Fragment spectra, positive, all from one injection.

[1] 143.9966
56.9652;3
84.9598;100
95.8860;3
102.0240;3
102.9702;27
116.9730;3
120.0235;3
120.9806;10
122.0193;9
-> Reads as inorganic or metal-containing ion. Eluted at 8 s.

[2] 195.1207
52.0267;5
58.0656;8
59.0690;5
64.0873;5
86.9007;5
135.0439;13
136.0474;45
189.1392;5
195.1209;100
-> The ion is C11H16NO2+. The selected precursor is its M+1 isotope peak. Eluted at 12 s.

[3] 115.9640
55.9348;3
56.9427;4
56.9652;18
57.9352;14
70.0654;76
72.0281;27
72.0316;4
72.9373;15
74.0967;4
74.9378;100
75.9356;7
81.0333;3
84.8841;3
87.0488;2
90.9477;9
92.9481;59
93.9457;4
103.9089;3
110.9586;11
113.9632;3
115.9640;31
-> Reads as nickel adduct ion (NiC2H4NO+). Eluted at 14 s.

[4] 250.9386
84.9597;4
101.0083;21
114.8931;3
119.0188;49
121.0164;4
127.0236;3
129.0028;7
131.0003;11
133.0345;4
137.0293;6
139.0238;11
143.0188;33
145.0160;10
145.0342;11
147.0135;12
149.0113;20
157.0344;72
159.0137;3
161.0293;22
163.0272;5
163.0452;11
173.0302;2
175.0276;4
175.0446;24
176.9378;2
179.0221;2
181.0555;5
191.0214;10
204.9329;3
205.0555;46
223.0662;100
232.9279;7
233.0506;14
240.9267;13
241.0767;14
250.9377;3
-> Reads as inorganic or metal-containing ion. This scan alone may not settle the call. Eluted at 15 s.

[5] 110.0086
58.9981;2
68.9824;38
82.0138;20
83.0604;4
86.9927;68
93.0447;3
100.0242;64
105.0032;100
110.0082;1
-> Reads as magnesium adduct ion (MgC3H4NO2+). Eluted at 15 s.

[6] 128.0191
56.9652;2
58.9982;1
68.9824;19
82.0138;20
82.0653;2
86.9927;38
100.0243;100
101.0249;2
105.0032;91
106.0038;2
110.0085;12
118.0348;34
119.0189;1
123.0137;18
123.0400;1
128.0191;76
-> Reads as magnesium adduct ion (MgC3H6NO3+). Eluted at 15 s.

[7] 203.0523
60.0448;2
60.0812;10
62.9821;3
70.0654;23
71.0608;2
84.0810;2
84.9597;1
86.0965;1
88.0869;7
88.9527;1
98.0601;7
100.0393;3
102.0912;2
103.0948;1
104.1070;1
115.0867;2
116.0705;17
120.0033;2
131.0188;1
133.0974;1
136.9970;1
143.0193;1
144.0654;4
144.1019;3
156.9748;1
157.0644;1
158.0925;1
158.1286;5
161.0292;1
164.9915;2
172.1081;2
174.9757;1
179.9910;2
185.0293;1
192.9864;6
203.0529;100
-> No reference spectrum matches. No formula scored well. By mass alone: 100.0393 C4H6NO2+, 98.0601 C5H8NO+. Eluted at 16 s.

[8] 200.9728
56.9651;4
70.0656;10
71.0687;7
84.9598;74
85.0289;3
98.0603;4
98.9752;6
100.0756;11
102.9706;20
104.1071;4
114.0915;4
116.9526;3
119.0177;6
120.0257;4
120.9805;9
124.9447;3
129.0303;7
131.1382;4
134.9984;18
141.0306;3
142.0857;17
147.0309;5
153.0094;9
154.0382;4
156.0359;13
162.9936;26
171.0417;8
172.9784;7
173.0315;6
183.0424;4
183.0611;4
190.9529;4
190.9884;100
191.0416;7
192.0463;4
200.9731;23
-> Reads as calcium adduct ion (CaC8H3NO3+). Eluted at 16 s.

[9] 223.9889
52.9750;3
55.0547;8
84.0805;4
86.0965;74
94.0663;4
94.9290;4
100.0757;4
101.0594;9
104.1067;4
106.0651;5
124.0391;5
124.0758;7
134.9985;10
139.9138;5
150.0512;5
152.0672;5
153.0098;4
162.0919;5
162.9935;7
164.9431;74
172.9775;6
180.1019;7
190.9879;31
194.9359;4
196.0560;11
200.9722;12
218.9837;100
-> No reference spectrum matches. No formula scored well. Eluted at 16 s.

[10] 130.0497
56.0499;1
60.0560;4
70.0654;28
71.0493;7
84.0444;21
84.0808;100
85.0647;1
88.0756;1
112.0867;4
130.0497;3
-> The ion is C5H8NO3+. Some main peaks are unassigned, so the spectrum may be mixed. Eluted at 17 s.

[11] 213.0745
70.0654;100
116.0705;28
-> [M+K]+ of C6H14N4O2; best candidate, uncertain: Arginine, NC(N)=NCCCC(N)C(=O)O. Likely class: Carboxylic acids and derivatives. This ion alone may not settle the call. Eluted at 18 s.
Fragment ions: 70.0654 C4H8N+ (C2H6KN3O2 lost); 116.0705 C5H10NO2+ (CH4KN3 lost)

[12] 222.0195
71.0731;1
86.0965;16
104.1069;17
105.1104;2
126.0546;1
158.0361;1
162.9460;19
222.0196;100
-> Likely choline sulfate, C[N+](C)(C)CCOS(=O)(=O)[O-] (C5H13NO4S, [M+K]+). Eluted at 19 s.
Fragment ions: 86.0965 C5H12N+ (HKO4S lost); 162.9460 C2H4KO4S+ (C3H9N lost); 222.0196 C5H13KNO4S+ (precursor)
Chance of each structure for C5H13NO4S [M+K]+: choline sulfate, C[N+](C)(C)CCOS(=O)(=O)[O-], p=0.73; not listed, p=0.27

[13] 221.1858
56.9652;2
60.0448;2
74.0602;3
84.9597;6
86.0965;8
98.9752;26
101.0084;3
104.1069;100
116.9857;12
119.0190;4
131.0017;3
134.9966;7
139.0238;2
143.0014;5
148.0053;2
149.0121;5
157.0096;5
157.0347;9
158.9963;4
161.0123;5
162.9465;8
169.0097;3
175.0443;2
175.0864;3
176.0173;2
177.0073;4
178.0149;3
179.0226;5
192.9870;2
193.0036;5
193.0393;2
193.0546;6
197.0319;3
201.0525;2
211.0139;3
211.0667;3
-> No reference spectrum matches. No formula scored well. By mass alone: 104.1069 C5H14NO+, 86.0965 C5H12N+. Possible markers: 104.1069 (choline). Eluted at 19 s.

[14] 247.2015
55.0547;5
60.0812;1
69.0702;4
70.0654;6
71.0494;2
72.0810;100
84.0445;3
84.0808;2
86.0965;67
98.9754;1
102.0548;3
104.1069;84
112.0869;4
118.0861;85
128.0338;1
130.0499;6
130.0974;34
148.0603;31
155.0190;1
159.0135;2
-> Ion formula probably C12H27N2O3+. Eluted at 20 s.
Fragment ions: 55.0547 C4H7+ (C8H20N2O3 lost); 70.0654 C4H8N+ (C8H19NO3 lost); 72.0810 C4H10N+ (C8H17NO3 lost); 86.0965 C5H12N+ (C7H15NO3 lost); 104.1069 C5H14NO+ (C7H13NO2 lost); 118.0861 C5H12NO2+ (C7H15NO lost); 130.0499 C5H8NO3+ (C7H19N lost)

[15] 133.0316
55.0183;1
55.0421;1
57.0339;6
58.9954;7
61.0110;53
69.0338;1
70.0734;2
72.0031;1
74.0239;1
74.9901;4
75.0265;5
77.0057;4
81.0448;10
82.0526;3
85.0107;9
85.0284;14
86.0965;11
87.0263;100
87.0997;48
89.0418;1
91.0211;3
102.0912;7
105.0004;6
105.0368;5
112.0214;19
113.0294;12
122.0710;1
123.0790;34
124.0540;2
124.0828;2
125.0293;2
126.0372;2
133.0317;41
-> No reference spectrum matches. No formula scored well. Precursor loses CH2O2 to 87.0263, CH4S to 85.0284. By mass alone: 85.0284 C4H5O2+, 57.0339 C3H5O+. Eluted at 21 s.

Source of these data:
Source given for the study: environmental samples
Mass spectrometer: Q Exactive
Preparation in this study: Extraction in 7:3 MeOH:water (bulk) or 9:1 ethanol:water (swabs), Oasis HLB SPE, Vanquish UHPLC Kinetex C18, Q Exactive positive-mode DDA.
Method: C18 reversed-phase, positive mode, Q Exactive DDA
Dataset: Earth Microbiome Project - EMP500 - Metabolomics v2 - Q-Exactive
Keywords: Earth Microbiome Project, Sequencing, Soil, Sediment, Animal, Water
